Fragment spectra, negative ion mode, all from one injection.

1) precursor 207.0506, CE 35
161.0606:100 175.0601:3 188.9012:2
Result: Best ion formula, uncertain: C7H11O7-. Another ion of the same compound would help confirm this. Some main peaks are unassigned, so the spectrum may be mixed. tR 16.9 min.

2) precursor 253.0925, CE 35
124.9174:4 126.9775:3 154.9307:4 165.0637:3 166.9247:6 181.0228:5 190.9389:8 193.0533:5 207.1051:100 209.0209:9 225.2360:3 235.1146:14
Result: Best ion formula, uncertain: C9H17O8-. This scan alone may not settle the call. Some main peaks are unassigned, so the spectrum may be mixed. tR 17.7 min.

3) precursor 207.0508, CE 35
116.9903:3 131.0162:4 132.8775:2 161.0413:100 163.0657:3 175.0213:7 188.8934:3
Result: Composition C7H11O7-; not identified further. This scan alone may not settle the call. Some main peaks are unassigned, so the spectrum may be mixed. The spectrum may be mixed. tR 17.6 min.

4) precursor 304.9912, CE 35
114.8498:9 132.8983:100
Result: Likely inorganic or metal-containing ion. (p = 0.65). tR 17.3 min.

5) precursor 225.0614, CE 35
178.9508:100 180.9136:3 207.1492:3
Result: Best ion formula, uncertain: C7H13O8-. Some main peaks are unassigned, so the spectrum may be mixed. tR 18.1 min.

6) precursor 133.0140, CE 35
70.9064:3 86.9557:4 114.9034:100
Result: Best ion formula, uncertain: C4H5O5-. Some main peaks are unassigned, so the spectrum may be mixed. tR 16.6 min.

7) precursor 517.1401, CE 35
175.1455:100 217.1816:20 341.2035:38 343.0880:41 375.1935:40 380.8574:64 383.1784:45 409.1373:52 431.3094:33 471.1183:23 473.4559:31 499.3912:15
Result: Best ion formula, uncertain: C18H29O17-. This scan alone may not settle the call. Some main peaks are unassigned, so the spectrum may be mixed. tR 17.8 min.

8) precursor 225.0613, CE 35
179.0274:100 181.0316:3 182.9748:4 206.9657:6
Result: Best ion formula, uncertain: C7H13O8-. This scan alone may not settle the call. Some main peaks are unassigned, so the spectrum may be mixed. tR 17.5 min.

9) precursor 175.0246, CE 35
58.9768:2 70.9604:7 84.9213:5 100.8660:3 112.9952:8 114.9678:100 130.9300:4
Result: Composition C6H7O6-; not identified further. This scan alone may not settle the call. Some main peaks are unassigned, so the spectrum may be mixed. tR 18.4 min.

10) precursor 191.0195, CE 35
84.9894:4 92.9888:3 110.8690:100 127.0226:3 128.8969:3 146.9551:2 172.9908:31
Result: Best ion formula, uncertain: C6H7O7-. Some main peaks are unassigned, so the spectrum may be mixed. The spectrum may be mixed. tR 18.0 min.

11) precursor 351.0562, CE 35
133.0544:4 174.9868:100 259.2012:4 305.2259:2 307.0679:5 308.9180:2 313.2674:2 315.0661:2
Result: Best ion formula, uncertain: C12H15O12-. Another ion of the same compound would help confirm this. tR 18.5 min.

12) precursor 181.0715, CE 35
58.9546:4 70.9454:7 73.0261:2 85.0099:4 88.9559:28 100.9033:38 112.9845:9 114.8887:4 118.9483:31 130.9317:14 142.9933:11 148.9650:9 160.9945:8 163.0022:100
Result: Best ion formula, uncertain: C6H13O6-. Some main peaks are unassigned, so the spectrum may be mixed. tR 17.8 min.

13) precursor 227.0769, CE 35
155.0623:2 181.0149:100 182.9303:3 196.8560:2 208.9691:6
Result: Best ion formula, uncertain: C7H15O8-. This scan alone may not settle the call. Some main peaks are unassigned, so the spectrum may be mixed. tR 16.7 min.

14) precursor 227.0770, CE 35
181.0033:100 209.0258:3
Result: Best ion formula, uncertain: C7H15O8-. Another ion of the same compound would help confirm this. Some main peaks are unassigned, so the spectrum may be mixed. The spectrum may be mixed. tR 17.3 min.

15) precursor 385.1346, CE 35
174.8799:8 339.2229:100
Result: Best ion formula, uncertain: C14H25O12-. This scan alone may not settle the call. Some main peaks are unassigned, so the spectrum may be mixed. tR 18.3 min.

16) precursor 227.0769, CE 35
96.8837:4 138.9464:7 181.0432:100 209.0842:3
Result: Best ion formula, uncertain: C7H15O8-. Another ion of the same compound would help confirm this. Some main peaks are unassigned, so the spectrum may be mixed. tR 17.9 min.

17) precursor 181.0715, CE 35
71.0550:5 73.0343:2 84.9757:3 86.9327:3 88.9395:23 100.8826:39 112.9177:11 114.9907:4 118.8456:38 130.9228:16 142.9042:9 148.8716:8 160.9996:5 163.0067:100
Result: Best ion formula, uncertain: C6H13O6-. Some main peaks are unassigned, so the spectrum may be mixed. tR 17.0 min.

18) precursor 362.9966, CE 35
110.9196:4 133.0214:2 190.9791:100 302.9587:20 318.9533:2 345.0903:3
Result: Likely inorganic or metal-containing ion. (p = 0.65). tR 16.7 min.

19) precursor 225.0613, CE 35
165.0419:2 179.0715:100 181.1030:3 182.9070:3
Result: Composition C7H13O8-; not identified further. This scan alone may not settle the call. Some main peaks are unassigned, so the spectrum may be mixed. tR 16.9 min.

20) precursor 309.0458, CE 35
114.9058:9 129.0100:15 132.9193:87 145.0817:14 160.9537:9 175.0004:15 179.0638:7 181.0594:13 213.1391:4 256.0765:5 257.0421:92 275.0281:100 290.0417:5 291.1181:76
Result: Likely inorganic or metal-containing ion. This scan alone may not settle the call. (p = 0.78). tR 17.4 min.

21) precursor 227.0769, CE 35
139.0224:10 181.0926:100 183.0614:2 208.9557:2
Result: Best ion formula, uncertain: C7H15O8-. This scan alone may not settle the call. Some main peaks are unassigned, so the spectrum may be mixed. tR 18.6 min.

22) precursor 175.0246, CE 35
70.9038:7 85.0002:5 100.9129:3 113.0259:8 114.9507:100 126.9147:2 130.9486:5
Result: Best ion formula, uncertain: C6H7O6-. Some main peaks are unassigned, so the spectrum may be mixed. tR 17.9 min.

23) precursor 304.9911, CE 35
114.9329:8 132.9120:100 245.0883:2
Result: Likely inorganic or metal-containing ion. This scan alone may not settle the call. (p = 0.78). tR 16.7 min.

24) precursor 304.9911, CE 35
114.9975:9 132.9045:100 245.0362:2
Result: Likely inorganic or metal-containing ion. This scan alone may not settle the call. (p = 0.78). tR 16.8 min.

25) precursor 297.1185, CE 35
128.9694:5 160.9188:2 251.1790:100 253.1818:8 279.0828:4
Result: Best ion formula, uncertain: C11H21O9-. This scan alone may not settle the call. Some main peaks are unassigned, so the spectrum may be mixed. tR 17.6 min.

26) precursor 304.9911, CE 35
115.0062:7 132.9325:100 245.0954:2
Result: Likely inorganic or metal-containing ion. This scan alone may not settle the call. (p = 0.78). tR 16.8 min.

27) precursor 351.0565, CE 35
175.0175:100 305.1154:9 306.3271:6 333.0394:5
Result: Best ion formula, uncertain: C12H15O12-. Another ion of the same compound would help confirm this. Some main peaks are unassigned, so the spectrum may be mixed. tR 17.4 min.

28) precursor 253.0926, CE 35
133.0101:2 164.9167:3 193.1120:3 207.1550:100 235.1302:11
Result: Best ion formula, uncertain: C9H17O8-. Some main peaks are unassigned, so the spectrum may be mixed. tR 17.0 min.

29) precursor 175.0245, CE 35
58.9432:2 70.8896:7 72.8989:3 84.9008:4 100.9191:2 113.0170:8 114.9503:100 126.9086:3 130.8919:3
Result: Best ion formula, uncertain: C6H7O6-. Some main peaks are unassigned, so the spectrum may be mixed. tR 17.3 min.

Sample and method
Listed for the study as a whole: Petroselinum crispum, blank sample
Instrument: LTQ-FT (Thermo Fisher Scientific)
Sample metadata: tissue: shoot; treatment: cultivation shelf grown, 15N labeled; organism: Petroselinum crispum
Study: LC-MS analysis of parsley
